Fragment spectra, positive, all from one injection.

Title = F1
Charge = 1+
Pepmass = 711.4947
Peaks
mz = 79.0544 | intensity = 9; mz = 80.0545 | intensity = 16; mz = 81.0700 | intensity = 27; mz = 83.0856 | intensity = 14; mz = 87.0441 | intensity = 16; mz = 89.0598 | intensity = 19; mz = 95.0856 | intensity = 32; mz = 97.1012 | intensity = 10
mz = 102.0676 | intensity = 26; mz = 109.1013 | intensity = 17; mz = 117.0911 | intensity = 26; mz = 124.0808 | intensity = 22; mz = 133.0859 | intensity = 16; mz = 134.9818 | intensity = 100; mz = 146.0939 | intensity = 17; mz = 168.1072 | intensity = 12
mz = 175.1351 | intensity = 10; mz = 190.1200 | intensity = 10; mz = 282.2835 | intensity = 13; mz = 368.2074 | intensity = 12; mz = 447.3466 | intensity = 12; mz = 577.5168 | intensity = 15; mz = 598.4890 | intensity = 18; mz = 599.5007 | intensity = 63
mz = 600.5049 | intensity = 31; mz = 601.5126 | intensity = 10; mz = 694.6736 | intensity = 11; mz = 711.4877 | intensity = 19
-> Ion formula probably C40H72O8P+. (p = 0.76). Eluted at 6.3 min.
Peak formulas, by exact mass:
- 79.0544 C6H7+
- 81.0700 C6H9+
- 83.0856 C6H11+
- 87.0441 C4H7O2+
- 95.0856 C7H11+
- 97.1012 C7H13+
- 109.1013 C8H13+
- 117.0911 C6H13O2+
- 447.3466 C28H47O4+
- 577.5168 C37H69O4+
- 599.5007 C39H67O4+

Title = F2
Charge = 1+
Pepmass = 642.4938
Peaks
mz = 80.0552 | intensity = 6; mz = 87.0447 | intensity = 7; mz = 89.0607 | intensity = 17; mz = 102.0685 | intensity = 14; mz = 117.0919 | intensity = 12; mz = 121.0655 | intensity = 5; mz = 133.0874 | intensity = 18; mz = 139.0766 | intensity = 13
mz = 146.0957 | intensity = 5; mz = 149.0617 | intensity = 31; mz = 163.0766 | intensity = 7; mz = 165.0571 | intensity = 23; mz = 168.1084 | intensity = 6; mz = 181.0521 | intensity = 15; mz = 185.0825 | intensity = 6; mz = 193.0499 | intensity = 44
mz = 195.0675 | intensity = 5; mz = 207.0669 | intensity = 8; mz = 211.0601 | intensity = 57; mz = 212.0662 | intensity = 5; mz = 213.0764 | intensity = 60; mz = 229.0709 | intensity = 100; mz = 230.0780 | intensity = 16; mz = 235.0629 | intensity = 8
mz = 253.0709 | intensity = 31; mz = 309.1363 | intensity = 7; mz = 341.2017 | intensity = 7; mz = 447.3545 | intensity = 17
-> Ion formula probably C36H68NO8+. A better scan would help confirm this. (p = 0.80). Eluted at 6.6 min.
Peak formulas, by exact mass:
- 87.0447 C4H7O2+
- 117.0919 C6H13O2+
- 121.0655 C8H9O+
- 165.0571 C12H7N+•
- 181.0521 C12H7NO+•
- 193.0499 C10H9O4+
- 211.0601 C10H11O5+
- 213.0764 C10H13O5+
- 229.0709 C10H13O6+
- 230.0780 C10H14O6+•
- 253.0709 C12H13O6+

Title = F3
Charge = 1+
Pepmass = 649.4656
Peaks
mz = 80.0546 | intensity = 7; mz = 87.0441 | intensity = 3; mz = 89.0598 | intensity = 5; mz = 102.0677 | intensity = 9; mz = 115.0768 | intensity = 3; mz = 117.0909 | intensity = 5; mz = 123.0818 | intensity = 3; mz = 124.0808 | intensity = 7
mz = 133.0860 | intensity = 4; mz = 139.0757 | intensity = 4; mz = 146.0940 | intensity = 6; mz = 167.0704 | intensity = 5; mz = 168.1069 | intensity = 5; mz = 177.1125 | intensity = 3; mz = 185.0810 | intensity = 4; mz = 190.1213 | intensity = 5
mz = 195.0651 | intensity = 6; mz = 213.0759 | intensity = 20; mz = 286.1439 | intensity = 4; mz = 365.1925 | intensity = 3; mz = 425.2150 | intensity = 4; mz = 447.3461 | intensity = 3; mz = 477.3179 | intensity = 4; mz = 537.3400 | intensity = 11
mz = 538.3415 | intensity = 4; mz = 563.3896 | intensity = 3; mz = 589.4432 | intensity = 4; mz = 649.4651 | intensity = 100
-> Ion C36H66NaO8+, likely [M+Na]+ of C36H66O8; structure open. Class: Carboxylic acids and derivatives. A better scan would help confirm this. (p = 0.86). Eluted at 6.6 min.
Peak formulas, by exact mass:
- 87.0441 C4H7O2+
- 117.0909 C6H13O2+
- 139.0757 C8H11O2+
- 167.0704 C9H11O3+
- 185.0810 C9H13O4+
- 195.0651 C10H11O4+
- 213.0759 C10H13O5+
- 365.1925 C18H30NaO6+
- 425.2150 C20H34NaO8+
- 477.3179 C26H46NaO6+
- 537.3400 C28H50NaO8+
- 563.3896 C31H56NaO7+ (loss of C5H10O)
- 589.4432 C34H62NaO6+ (loss of C2H4O2)
- 649.4651 C36H66NaO8+ precursor

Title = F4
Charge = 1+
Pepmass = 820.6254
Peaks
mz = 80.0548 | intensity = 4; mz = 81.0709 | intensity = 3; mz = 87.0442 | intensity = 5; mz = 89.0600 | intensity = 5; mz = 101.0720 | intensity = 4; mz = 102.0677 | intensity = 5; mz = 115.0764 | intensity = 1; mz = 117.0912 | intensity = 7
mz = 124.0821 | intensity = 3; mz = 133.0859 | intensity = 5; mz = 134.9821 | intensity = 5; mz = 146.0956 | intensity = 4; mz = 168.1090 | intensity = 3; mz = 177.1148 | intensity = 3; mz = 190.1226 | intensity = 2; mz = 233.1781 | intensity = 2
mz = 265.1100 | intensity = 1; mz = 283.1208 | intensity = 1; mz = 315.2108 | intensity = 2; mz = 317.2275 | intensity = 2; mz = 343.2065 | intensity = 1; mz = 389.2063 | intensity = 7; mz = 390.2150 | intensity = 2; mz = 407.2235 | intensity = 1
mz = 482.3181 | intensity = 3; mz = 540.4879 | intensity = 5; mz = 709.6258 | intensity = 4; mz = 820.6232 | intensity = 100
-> Ion formula probably C48H87NO7P+. A better scan would help confirm this. (p = 0.73). Eluted at 6.6 min.
Peak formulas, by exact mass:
- 81.0709 C6H9+
- 87.0442 C4H7O2+
- 115.0764 C6H11O2+
- 117.0912 C6H13O2+
- 146.0956 C10H12N+
- 190.1226 C12H16NO+
- 233.1781 C15H23NO+•
- 265.1100 C17H15NO2+•
- 283.1208 C17H17NO3+•
- 315.2108 C24H27+
- 317.2275 C24H29+
- 343.2065 C25H27O+
- 389.2063 C19H34O6P+
- 407.2235 C26H31O4+
- 482.3181 C27H47O5P+•
- 820.6232 C48H87NO7P+ precursor

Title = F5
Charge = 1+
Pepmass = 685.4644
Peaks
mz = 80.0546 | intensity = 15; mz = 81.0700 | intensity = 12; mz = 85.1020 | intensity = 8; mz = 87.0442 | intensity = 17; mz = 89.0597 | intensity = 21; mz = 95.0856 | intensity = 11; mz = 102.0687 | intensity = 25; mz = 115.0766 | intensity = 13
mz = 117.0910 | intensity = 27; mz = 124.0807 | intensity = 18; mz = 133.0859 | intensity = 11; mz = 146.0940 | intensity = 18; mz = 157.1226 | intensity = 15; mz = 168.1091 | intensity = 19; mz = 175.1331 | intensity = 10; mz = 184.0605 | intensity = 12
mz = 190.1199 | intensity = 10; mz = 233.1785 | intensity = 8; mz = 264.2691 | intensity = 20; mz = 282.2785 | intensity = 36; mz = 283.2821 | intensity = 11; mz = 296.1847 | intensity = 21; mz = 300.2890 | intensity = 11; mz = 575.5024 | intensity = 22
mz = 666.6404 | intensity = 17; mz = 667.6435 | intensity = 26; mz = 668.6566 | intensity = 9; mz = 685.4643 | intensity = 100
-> Low-mass fragments fit 95.0856 C7H11+, 89.0597 C4H9O2+, 87.0442 C4H7O2+, 85.1020 C6H13+, 81.0700 C6H9+. Eluted at 6.5 min.

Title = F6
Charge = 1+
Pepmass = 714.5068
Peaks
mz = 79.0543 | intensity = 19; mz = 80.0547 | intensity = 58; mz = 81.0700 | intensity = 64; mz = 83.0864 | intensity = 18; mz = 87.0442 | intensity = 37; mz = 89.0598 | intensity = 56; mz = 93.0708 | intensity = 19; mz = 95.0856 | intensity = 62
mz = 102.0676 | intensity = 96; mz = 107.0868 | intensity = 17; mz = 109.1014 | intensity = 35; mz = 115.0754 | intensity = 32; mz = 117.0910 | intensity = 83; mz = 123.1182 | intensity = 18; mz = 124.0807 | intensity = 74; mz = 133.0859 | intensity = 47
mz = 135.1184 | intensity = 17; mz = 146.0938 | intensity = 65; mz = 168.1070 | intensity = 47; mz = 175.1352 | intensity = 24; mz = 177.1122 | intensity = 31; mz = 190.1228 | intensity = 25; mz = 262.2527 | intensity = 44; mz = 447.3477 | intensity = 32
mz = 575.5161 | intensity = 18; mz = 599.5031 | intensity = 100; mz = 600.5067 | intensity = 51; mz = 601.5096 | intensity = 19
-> Ion formula probably C39H73NO8P+. (p = 0.83). Eluted at 6.5 min.
Peak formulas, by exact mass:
- 79.0543 C6H7+
- 81.0700 C6H9+
- 83.0864 C6H11+
- 87.0442 C4H7O2+
- 93.0708 C7H9+
- 95.0856 C7H11+
- 109.1014 C8H13+
- 115.0754 C6H11O2+
- 117.0910 C6H13O2+
- 175.1352 C12H17N+•
- 190.1228 C12H16NO+
- 262.2527 C18H32N+
- 447.3477 C28H47O4+

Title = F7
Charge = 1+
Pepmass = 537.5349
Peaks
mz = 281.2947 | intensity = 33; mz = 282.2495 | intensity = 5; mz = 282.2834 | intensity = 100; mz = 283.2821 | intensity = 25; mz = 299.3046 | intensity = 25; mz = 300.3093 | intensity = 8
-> Ion formula probably C34H69N2O2+. The call may need more than this one scan. Much of the strong signal is not assigned to this ion. Eluted at 6.4 min.

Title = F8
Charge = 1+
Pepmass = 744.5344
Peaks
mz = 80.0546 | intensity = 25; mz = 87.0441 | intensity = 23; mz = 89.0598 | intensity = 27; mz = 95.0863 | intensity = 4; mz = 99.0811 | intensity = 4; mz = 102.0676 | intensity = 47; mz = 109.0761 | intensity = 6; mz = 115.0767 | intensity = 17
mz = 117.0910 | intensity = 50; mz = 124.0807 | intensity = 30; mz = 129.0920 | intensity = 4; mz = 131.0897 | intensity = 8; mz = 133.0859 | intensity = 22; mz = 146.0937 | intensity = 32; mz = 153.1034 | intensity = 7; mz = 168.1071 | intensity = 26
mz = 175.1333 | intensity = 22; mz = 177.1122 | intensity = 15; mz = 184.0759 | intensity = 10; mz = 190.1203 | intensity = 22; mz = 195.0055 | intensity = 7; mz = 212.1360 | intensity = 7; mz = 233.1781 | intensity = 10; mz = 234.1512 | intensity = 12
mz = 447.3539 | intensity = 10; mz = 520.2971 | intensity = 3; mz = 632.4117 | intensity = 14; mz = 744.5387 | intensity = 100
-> Low-mass fragments fit 153.1034 C8H13N2O+, 129.0920 C7H13O2+, 109.0761 C6H9N2+, 99.0811 C6H11O+, 95.0863 C7H11+, 89.0598 C4H9O2+, 87.0441 C4H7O2+. Eluted at 6.6 min.

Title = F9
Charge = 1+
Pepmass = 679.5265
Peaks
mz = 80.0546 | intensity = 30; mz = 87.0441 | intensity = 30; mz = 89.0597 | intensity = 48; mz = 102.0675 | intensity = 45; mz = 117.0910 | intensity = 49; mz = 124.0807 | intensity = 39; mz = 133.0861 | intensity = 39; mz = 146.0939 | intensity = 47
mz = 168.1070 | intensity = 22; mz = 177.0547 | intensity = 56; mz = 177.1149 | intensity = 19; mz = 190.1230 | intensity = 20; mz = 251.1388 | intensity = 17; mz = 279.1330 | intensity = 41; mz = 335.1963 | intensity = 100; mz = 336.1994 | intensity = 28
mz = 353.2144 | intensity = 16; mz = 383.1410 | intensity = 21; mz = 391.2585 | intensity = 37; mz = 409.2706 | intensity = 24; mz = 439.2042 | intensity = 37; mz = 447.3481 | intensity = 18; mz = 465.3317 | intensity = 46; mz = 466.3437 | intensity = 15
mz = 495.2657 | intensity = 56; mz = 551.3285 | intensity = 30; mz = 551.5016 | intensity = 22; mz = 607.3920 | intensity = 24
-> Low-mass fragments fit 89.0597 C4H9O2+, 87.0441 C4H7O2+. Eluted at 6.4 min.

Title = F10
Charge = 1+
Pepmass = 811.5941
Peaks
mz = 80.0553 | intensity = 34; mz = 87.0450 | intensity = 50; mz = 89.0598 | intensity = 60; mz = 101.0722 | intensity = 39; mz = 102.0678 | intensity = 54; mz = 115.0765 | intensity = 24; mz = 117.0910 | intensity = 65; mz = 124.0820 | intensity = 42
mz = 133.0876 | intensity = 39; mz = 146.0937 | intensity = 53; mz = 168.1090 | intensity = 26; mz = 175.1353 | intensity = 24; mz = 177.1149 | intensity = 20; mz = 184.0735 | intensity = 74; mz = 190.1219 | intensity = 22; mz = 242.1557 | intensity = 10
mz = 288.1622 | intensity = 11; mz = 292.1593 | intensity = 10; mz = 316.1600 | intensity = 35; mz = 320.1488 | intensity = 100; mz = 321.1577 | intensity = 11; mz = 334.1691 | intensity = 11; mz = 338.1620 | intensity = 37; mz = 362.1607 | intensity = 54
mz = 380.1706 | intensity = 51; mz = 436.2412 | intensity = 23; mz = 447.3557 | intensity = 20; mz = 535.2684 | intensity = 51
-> Low-mass fragments fit 115.0765 C6H11O2+, 89.0598 C4H9O2+, 87.0450 C4H7O2+. Eluted at 6.5 min.

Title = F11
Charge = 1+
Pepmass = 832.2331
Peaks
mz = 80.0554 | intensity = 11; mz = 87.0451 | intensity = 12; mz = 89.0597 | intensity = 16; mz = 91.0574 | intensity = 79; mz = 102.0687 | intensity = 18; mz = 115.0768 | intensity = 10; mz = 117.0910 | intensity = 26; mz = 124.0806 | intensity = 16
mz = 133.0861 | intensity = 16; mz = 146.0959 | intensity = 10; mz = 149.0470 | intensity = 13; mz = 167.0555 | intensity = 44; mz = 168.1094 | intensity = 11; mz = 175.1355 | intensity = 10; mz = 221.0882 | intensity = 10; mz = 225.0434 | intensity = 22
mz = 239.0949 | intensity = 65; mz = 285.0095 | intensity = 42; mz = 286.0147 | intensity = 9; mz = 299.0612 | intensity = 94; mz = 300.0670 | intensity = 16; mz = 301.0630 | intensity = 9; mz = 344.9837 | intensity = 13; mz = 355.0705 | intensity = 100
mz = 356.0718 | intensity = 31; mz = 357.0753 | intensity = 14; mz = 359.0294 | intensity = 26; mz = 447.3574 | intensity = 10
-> Reads as siloxane background ion. (p = 0.95). Eluted at 6.4 min.

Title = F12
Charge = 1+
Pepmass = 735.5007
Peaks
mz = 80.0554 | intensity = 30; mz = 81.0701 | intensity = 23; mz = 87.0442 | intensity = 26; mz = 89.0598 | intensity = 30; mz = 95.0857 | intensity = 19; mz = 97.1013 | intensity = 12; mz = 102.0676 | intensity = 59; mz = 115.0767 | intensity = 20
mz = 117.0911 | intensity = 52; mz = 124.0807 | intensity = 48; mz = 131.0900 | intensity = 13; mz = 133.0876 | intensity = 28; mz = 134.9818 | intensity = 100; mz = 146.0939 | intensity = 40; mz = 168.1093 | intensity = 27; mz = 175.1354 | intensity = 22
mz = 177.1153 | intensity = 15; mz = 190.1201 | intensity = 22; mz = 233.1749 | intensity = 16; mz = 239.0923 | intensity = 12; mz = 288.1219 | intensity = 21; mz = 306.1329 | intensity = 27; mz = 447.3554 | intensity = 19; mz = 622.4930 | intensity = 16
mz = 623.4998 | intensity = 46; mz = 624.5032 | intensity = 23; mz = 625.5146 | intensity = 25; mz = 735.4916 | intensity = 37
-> Low-mass fragments fit 97.1013 C7H13+, 95.0857 C7H11+, 89.0598 C4H9O2+, 87.0442 C4H7O2+, 81.0701 C6H9+. Eluted at 6.6 min.

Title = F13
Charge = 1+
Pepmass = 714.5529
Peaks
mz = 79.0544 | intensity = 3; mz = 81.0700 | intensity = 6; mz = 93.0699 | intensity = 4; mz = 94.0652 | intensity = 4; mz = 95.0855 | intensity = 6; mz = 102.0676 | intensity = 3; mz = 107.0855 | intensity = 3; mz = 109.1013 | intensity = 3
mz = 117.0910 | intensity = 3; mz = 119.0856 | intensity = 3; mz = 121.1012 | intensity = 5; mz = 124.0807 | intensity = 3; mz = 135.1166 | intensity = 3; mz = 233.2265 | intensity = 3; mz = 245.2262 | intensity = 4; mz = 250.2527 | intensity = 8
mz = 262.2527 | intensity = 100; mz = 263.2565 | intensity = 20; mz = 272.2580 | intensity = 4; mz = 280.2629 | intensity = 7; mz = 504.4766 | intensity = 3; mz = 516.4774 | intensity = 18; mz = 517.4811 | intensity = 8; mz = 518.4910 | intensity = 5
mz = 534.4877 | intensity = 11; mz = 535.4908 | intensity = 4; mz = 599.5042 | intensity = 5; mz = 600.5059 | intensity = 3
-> Tentatively the lipid HexCer 34:2;O3 (C40H75NO9, [M+H]+). (p = 0.51). Eluted at 6.3 min.
Peak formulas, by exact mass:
- 81.0700 C6H9+
- 94.0652 C6H8N+
- 95.0855 C7H11+
- 121.1012 C9H13+
- 245.2262 C18H29+
- 250.2527 C17H32N+
- 262.2527 C18H32N+
- 272.2580 C16H34NO2+
- 280.2629 C18H34NO+
- 516.4774 C34H62NO2+
- 518.4910 C34H64NO2+
- 534.4877 C34H64NO3+
- 599.5042 C39H67O4+

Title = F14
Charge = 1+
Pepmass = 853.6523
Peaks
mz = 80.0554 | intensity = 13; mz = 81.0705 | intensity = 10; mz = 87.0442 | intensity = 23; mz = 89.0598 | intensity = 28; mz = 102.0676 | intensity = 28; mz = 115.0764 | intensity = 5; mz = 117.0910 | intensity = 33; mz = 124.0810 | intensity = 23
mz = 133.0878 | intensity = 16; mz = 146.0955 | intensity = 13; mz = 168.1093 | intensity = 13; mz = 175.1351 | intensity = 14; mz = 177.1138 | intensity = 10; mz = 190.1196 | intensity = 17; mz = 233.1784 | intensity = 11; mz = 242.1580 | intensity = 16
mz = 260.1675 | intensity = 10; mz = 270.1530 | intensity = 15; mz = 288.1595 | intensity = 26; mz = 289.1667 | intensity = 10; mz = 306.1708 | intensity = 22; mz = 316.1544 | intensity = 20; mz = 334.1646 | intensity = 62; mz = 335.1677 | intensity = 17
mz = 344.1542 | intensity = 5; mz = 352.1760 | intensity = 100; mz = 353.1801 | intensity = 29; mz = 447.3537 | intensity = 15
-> Low-mass fragments fit 115.0764 C6H11O2+, 89.0598 C4H9O2+, 87.0442 C4H7O2+, 81.0705 C6H9+. Eluted at 6.6 min.

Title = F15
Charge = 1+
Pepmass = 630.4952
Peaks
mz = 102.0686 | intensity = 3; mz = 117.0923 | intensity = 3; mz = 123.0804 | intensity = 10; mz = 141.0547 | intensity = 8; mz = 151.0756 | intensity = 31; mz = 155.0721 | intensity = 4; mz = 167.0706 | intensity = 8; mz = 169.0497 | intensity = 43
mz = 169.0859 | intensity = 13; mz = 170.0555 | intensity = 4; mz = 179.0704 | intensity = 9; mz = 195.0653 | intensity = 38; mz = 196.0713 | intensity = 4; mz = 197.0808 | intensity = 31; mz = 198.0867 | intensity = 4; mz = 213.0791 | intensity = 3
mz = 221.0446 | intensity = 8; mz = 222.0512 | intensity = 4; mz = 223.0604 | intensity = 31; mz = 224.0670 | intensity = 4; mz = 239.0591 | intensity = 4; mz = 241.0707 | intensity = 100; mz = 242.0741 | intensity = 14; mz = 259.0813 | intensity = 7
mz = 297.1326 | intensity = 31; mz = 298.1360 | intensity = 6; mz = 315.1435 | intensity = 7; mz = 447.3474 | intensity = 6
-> Ion C35H68NO8+, likely [M+NH4]+ of C35H64O8; structure open. (p = 0.80). Eluted at 6.5 min.
Peak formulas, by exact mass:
- 123.0804 C8H11O+
- 141.0547 C7H9O3+
- 151.0756 C9H11O2+
- 167.0706 C9H11O3+
- 169.0497 C8H9O4+
- 169.0859 C9H13O3+
- 179.0704 C10H11O3+
- 195.0653 C10H11O4+
- 197.0808 C10H13O4+
- 221.0446 C11H9O5+
- 223.0604 C11H11O5+
- 241.0707 C11H13O6+
- 259.0813 C11H15O7+
- 297.1326 C15H21O6+
- 315.1435 C15H23O7+

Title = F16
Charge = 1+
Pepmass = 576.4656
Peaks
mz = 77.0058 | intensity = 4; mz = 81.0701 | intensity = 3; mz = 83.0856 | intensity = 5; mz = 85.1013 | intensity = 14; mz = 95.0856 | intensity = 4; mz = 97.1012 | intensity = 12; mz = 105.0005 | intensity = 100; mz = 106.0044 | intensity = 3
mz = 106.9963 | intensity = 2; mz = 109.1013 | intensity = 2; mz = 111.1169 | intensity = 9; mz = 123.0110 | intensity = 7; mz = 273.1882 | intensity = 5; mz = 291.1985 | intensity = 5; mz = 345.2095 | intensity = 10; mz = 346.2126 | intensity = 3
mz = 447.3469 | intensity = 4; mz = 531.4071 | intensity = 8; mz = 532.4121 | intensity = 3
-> Ion C32H66NO5S+, likely [M+NH4]+ of C32H62O5S; structure open. Class: Carboxylic acids and derivatives. (p = 0.81). Eluted at 6.6 min.
Peak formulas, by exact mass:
- 77.0058 C2H5OS+
- 83.0856 C6H11+
- 85.1013 C6H13+
- 97.1012 C7H13+
- 105.0005 C3H5O2S+
- 111.1169 C8H15+
- 123.0110 C3H7O3S+
- 273.1882 C15H29O2S+
- 291.1985 C15H31O3S+
- 531.4071 C30H59O5S+ (loss of C2H7N)
Structure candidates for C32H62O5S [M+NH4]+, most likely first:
- 19% CCCCCCCCCCCCCCOC(=O)CCS(=O)CCC(=O)OCCCCCCCCCCCC (in silico)
- 81% not listed

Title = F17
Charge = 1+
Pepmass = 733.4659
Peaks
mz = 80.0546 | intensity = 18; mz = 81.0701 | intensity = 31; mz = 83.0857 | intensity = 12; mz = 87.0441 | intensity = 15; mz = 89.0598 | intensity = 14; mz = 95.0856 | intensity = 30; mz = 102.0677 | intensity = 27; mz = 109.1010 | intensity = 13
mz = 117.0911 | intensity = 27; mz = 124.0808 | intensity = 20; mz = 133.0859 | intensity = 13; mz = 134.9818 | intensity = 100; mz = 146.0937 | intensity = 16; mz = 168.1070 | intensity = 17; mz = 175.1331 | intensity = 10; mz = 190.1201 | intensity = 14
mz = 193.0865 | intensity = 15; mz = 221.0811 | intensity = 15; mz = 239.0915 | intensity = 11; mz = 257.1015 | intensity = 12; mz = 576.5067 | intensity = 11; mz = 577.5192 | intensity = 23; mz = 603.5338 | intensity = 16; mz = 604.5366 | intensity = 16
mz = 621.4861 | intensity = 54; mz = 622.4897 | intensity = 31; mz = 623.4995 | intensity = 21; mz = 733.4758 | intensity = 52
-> Low-mass fragments fit 109.1010 C8H13+, 95.0856 C7H11+, 89.0598 C4H9O2+, 87.0441 C4H7O2+, 83.0857 C6H11+, 81.0701 C6H9+. Eluted at 6.5 min.

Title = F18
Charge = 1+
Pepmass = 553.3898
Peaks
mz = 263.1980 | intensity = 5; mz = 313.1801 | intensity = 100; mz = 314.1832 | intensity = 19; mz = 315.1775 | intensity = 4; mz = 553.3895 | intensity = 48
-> Ion C30H58NaO5S+, likely [M+Na]+ of C30H58O5S; structure open. (p = 0.71). Eluted at 6.6 min.
Peak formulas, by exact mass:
- 263.1980 C15H28NaO2+
- 313.1801 C15H30NaO3S+
- 553.3895 C30H58NaO5S+ precursor
Structure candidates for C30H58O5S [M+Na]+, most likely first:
- 37% Didodecyl 3,3'-sulphinylbispropionate, CCCCCCCCCCCCOC(=O)CC[S+]([O-])CCC(=O)OCCCCCCCCCCCC
- 63% not listed

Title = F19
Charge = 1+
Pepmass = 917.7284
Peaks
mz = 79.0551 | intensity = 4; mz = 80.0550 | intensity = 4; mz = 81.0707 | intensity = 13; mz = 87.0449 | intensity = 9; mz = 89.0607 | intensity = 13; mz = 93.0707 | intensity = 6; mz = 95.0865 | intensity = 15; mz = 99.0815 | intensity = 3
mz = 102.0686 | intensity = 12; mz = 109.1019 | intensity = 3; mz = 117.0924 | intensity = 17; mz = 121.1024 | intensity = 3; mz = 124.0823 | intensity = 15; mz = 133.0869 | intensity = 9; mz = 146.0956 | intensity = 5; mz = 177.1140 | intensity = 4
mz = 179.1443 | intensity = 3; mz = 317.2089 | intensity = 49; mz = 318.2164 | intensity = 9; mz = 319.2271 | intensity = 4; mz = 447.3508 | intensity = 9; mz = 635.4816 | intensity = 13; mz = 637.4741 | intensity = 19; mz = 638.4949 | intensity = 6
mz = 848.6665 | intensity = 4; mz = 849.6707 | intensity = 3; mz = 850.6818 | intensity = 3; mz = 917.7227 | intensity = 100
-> Ion formula probably C57H98NaO7+. Eluted at 6.4 min.
Peak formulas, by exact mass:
- 79.0551 C6H7+
- 81.0707 C6H9+
- 87.0449 C4H7O2+
- 93.0707 C7H9+
- 95.0865 C7H11+
- 99.0815 C6H11O+
- 109.1019 C8H13+
- 179.1443 C12H19O+
- 317.2089 C18H30NaO3+
- 319.2271 C20H31O3+
- 638.4949 C41H66O5+•
- 917.7227 C57H98NaO7+ precursor

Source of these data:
Sample origin: Zea mays
Mass spectrometer: Q-Exactive
Preparation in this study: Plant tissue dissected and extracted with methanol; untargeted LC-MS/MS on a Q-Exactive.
Sample metadata: extract: methanol; material: corn plant tissue; treatment: untreated control
Data set: Corn-Bacillus Interaction V
